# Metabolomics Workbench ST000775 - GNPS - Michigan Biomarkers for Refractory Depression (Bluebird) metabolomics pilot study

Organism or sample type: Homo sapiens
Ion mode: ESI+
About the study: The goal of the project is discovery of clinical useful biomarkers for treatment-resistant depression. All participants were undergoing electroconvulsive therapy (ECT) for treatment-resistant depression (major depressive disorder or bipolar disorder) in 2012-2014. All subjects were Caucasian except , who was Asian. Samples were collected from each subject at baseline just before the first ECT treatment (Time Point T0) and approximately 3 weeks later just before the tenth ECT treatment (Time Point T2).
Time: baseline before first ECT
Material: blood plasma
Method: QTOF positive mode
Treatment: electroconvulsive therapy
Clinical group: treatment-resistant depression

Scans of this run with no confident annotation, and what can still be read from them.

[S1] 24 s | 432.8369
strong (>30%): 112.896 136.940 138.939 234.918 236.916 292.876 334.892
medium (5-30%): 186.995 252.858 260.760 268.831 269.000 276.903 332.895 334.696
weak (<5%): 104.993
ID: Reads as inorganic or metal-containing ion.

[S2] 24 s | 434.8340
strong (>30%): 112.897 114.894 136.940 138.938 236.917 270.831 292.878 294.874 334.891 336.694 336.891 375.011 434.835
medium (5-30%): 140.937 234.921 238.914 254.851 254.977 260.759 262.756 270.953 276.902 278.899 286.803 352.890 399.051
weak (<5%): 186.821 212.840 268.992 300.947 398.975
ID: Reads as inorganic or metal-containing ion.

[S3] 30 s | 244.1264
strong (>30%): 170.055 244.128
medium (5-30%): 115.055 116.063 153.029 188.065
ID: Ion formula probably C13H21ClNO+. What was isolated is the M+2 isotope of that ion.

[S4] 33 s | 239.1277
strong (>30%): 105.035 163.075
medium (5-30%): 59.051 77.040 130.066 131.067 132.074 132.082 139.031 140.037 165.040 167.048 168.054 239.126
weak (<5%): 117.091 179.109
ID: Fragments with one fitting formula: 130.066 C9H8N+. Tentative formulas, best first: C13H19O4+, score 0.22.

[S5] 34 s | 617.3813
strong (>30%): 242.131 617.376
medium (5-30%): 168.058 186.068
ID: Tentative formulas, best first: C39H53O6+, score 0.10.

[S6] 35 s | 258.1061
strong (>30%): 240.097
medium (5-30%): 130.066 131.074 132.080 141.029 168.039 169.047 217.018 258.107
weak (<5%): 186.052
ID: Ion formula probably C13H19ClNO2+. What was isolated is the M+2 isotope of that ion.

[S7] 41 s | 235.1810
strong (>30%): 86.098 [C5H12N+ (C9H11NO lost)] 235.180 [C14H23N2O+ precursor]
medium (5-30%): 58.068
ID: Ion C14H23N2O+, likely [M+H]+ of C14H22N2O; structure open. A better scan would help confirm this.

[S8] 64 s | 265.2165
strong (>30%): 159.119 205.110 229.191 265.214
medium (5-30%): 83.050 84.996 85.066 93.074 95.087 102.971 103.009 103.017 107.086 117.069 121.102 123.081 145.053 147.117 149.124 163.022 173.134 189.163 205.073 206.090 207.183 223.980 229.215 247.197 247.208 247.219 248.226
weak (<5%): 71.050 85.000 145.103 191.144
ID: Neutral losses: H2O to 247.208. Fragments with one fitting formula: 147.117 C11H15+, 121.102 C9H13+, 107.086 C8H11+, 83.050 C5H7O+.

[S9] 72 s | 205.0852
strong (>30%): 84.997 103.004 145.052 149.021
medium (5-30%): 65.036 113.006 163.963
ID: Ion formula probably C12H13O3+. This spectrum alone may not be enough to confirm it. Much of the strong signal is not assigned to this ion.

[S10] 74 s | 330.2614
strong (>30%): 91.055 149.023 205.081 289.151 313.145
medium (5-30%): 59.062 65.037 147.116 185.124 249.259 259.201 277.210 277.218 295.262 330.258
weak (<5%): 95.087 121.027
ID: The ion is C18H36NO4+.

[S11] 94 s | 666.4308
strong (>30%): 666.430 [C33H65NO10P+ precursor]
medium (5-30%): 184.074 [C5H15NO4P+] 498.360 563.189 584.305 649.377
weak (<5%): 648.428 [C33H63NO9P+ (H2O lost)]
ID: Ion formula probably C33H65NO10P+. Likely class: Glycerophospholipids.

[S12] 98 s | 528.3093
strong (>30%): 387.285 528.308 [C27H47NO7P+ precursor]
medium (5-30%): 279.236 356.290 510.301 [C27H45NO6P+ (H2O lost)] 511.402
weak (<5%): 104.111 119.090 147.119 157.103 184.077 [C12H10NO+] 213.151 249.208 [C13H29O4+] 339.285 469.297 478.332 493.398 511.368
ID: Ion formula probably C27H47NO7P+. Likely class: Glycerophospholipids. A better scan would help confirm this.

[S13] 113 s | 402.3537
strong (>30%): 283.263 [C18H35O2+ (C5H13NO2 lost)] 402.357 [C23H48NO4+ precursor]
medium (5-30%): 343.195
ID: Ion formula probably C23H48NO4+.

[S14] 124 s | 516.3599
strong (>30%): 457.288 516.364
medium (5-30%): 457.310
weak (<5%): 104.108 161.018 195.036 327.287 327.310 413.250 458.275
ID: Neutral losses: C3H9N to 457.288. Fragments with one fitting formula: 104.108 C5H14NO+.

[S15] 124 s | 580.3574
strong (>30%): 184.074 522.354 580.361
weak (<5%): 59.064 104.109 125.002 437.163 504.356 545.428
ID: Tentative formulas, best first: C28H55NO9P+, score 0.27.

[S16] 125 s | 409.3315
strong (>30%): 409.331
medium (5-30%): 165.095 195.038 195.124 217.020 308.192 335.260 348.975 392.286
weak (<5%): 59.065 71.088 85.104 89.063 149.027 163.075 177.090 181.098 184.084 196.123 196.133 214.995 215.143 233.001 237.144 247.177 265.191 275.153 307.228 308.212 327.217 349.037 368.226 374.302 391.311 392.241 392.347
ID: Ion formula probably C25H45O4+. A better scan would help confirm this.
